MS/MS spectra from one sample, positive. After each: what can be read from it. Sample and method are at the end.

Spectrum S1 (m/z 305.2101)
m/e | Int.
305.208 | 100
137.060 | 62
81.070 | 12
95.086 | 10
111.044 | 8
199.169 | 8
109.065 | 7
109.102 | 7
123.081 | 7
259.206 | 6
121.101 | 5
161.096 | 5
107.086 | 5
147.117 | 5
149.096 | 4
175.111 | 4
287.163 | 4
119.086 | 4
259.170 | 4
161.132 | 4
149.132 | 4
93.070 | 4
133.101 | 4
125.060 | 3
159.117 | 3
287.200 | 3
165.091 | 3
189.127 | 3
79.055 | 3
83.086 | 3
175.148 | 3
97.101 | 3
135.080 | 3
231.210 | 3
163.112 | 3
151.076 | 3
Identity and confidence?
Formula candidates: C19H29O3+ 0.82. Under C19H29O3+: fragment formulas: 259.206 C18H27O+, 259.170 C17H23O2+, 199.169 C12H23O2+, 189.127 C13H17O+, 175.148 C13H19+, 175.111 C12H15O+, 165.091 C10H13O2+, 163.112 C11H15O+, 161.132 C12H17+, 161.096 C11H13O+, 159.117 C12H15+, 151.076 C9H11O2+, 149.132 C11H17+, 149.096 C10H13O+, 147.117 C11H15+, 137.060 C8H9O2+, 135.080 C9H11O+, 133.101 C10H13+, 125.060 C7H9O2+, 119.086 C9H11+, 111.044 C6H7O2+, 109.102 C8H13+, 109.065 C7H9O+, 107.086 C8H11+, 97.101 C7H13+, 95.086 C7H11+, 93.070 C7H9+, 83.086 C6H11+, 81.070 C6H9+, 79.055 C6H7+. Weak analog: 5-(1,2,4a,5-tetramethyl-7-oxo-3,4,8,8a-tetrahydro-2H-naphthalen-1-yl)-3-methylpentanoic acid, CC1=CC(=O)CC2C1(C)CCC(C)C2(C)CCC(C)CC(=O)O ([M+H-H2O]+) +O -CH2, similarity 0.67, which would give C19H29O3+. RT 9.8 min.

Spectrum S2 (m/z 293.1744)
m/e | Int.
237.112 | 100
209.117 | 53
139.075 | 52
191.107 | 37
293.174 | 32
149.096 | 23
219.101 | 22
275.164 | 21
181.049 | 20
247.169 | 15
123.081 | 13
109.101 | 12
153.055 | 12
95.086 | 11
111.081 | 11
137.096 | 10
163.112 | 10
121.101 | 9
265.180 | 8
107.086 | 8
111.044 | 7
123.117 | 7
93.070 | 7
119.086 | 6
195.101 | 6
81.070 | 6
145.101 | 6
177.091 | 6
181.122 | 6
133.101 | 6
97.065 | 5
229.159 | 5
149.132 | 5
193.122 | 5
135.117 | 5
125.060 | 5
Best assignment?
Likely formula C17H24O4 ([M+H]+, ion C17H25O4+). RT 9.9 min.
Peak formulas, by exact mass: m/z 81.070 C6H9+; m/z 93.070 C7H9+; m/z 95.086 C7H11+ (C10H14O4 lost); m/z 97.065 C6H9O+ (C11H16O3 lost); m/z 107.086 C8H11+ (C9H14O4 lost); m/z 109.101 C8H13+ (C9H12O4 lost); m/z 111.044 C6H7O2+ (C11H18O2 lost); m/z 111.081 C7H11O+ (C10H14O3 lost); m/z 119.086 C9H11+ (C8H14O4 lost); m/z 123.117 C9H15+ (C8H10O4 lost); m/z 125.060 C7H9O2+ (C10H16O2 lost); m/z 133.101 C10H13+ (C7H12O4 lost); m/z 135.117 C10H15+ (C7H10O4 lost); m/z 139.075 C8H11O2+ (C9H14O2 lost); m/z 145.101 C11H13+ (C6H12O4 lost); m/z 149.096 C10H13O+ (C7H12O3 lost); m/z 149.132 C11H17+ (C6H8O4 lost); m/z 153.055 C8H9O3+ (C9H16O lost); m/z 163.112 C11H15O+ (C6H10O3 lost); m/z 177.091 C11H13O2+ (C6H12O2 lost); m/z 181.049 C9H9O4+ (C8H16 lost); m/z 181.122 C11H17O2+ (C6H8O2 lost); m/z 191.107 C12H15O2+ (C5H10O2 lost); m/z 195.101 C11H15O3+ (C6H10O lost); m/z 209.117 C12H17O3+ (C5H8O lost); m/z 219.101 C13H15O3+ (C4H10O lost); m/z 229.159 C16H21O+ (CH2O2 + H2O lost); m/z 237.112 C13H17O4+ (C4H8 lost); m/z 247.169 C16H23O2+ (CH2O2 lost); m/z 265.180 C16H25O3+ (CO lost); m/z 293.174 precursor

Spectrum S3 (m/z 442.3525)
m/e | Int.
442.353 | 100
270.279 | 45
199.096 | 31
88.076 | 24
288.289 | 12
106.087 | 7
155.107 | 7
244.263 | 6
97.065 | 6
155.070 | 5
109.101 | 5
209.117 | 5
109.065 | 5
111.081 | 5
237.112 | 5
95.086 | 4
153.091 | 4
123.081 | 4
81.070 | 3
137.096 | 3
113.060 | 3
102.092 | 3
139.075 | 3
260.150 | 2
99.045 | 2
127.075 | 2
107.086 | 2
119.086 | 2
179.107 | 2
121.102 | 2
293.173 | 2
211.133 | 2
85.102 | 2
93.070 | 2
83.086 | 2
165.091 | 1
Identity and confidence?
Low-mass fragments fit 155.070 C8H11O3+, 113.060 C6H9O2+, 111.081 C7H11O+, 109.101 C8H13+, 109.065 C7H9O+, 106.087 C4H12NO2+, 102.092 C5H12NO+, 99.045 C5H7O2+, 97.065 C6H9O+, 95.086 C7H11+, 88.076 C4H10NO+, 81.070 C6H9+. RT 9.9 min.

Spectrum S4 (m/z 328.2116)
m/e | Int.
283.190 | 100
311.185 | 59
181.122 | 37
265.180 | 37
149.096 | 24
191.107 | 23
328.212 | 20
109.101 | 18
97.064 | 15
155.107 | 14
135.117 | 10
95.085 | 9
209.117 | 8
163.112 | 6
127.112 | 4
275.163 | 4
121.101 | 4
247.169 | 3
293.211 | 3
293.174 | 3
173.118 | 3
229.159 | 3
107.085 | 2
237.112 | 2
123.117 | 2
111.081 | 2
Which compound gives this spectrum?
Likely formula C17H26O5 ([M+NH4]+, ion C17H30NO5+). RT 10.0 min.

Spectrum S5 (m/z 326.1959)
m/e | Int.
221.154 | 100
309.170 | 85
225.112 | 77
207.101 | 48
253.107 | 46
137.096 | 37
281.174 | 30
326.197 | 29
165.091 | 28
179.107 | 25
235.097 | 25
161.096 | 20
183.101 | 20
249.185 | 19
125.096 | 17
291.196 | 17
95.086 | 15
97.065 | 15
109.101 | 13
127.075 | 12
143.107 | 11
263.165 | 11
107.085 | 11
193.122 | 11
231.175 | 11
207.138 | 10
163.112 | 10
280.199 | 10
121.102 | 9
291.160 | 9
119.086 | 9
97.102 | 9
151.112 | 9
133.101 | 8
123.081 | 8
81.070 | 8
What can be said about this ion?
Likely formula C17H24O5 ([M+NH4]+, ion C17H28NO5+). A better scan would help confirm this. RT 10.0 min.
Possible structures for C17H24O5 [M+NH4]+ (probability): 17% CC(=O)C1(O)C(O)=C(C(=O)CC(C)C)C(=O)C1CC=C(C)C; 8% COC12OOC3(C=C1C(=O)C(C)(C)C(=O)C2(C)C)CCCC3; 75% other
Peak formulas, by exact mass: m/z 81.070 C6H9+; m/z 95.086 C7H11+; m/z 97.065 C6H9O+; m/z 97.102 C7H13+; m/z 107.085 C8H11+; m/z 109.101 C8H13+; m/z 119.086 C9H11+; m/z 125.096 C8H13O+; m/z 127.075 C7H11O2+ (C10H17NO3 lost); m/z 133.101 C10H13+ (C7H15NO5 lost); m/z 143.107 C8H15O2+ (C9H13NO3 lost); m/z 151.112 C10H15O+ (C7H13NO4 lost); m/z 161.096 C11H13O+ (C6H15NO4 lost); m/z 163.112 C11H15O+ (C6H13NO4 lost); m/z 165.091 C10H13O2+ (C7H15NO3 lost); m/z 179.107 C11H15O2+ (C6H13NO3 lost); m/z 183.101 C10H15O3+ (C7H13NO2 lost); m/z 193.122 C12H17O2+ (C5H11NO3 lost); m/z 207.101 C12H15O3+ (C5H13NO2 lost); m/z 207.138 C13H19O2+ (C4H9NO3 lost); m/z 221.154 C14H21O2+ (C3H7NO3 lost); m/z 225.112 C12H17O4+ (C5H11NO lost); m/z 231.175 C16H23O+ (CH5NO4 lost); m/z 249.185 C16H25O2+ (CH3NO3 lost); m/z 263.165 C16H23O3+ (CH5NO2 lost); m/z 291.160 C17H23O4+ (H2O + NH3 lost); m/z 309.170 C17H25O5+ (NH3 lost); m/z 326.197 precursor

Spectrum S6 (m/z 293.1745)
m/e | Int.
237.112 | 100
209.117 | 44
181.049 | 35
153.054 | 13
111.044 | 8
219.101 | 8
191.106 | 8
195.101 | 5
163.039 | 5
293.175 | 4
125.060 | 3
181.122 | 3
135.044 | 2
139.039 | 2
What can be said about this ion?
Likely formula C17H24O4 ([M+H]+, ion C17H25O4+). RT 10.0 min.

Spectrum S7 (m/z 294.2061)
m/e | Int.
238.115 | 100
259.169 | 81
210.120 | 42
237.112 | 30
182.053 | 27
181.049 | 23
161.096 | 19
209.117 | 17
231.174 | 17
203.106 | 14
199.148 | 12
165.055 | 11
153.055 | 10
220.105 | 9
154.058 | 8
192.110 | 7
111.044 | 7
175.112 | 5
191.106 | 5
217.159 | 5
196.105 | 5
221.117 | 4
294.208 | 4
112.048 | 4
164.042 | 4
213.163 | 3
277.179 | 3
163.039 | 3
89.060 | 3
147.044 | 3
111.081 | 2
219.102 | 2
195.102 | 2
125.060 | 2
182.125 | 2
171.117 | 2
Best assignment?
Likely formula C17H24O3 ([M+NH4]+, ion C17H28NO3+). Some main peaks are unassigned, so the spectrum may be mixed. RT 10.0 min.

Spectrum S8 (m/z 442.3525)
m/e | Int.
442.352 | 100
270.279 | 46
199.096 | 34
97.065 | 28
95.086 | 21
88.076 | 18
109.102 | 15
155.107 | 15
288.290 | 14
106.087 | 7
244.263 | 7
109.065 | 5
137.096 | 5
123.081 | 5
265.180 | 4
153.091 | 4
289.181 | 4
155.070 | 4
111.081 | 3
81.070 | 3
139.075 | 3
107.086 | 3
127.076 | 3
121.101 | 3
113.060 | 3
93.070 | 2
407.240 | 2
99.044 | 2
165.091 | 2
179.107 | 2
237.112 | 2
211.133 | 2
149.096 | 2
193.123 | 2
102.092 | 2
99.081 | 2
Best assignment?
Low-mass fragments fit 155.070 C8H11O3+, 127.076 C7H11O2+, 113.060 C6H9O2+, 111.081 C7H11O+, 109.102 C8H13+, 109.065 C7H9O+, 107.086 C8H11+, 106.087 C4H12NO2+, 99.044 C5H7O2+, 97.065 C6H9O+, 95.086 C7H11+, 93.070 C7H9+, 88.076 C4H10NO+, 81.070 C6H9+. RT 10.1 min.

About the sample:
MS platform: Q Exactive
This injection: run type: blank; method: positive mode
Dataset: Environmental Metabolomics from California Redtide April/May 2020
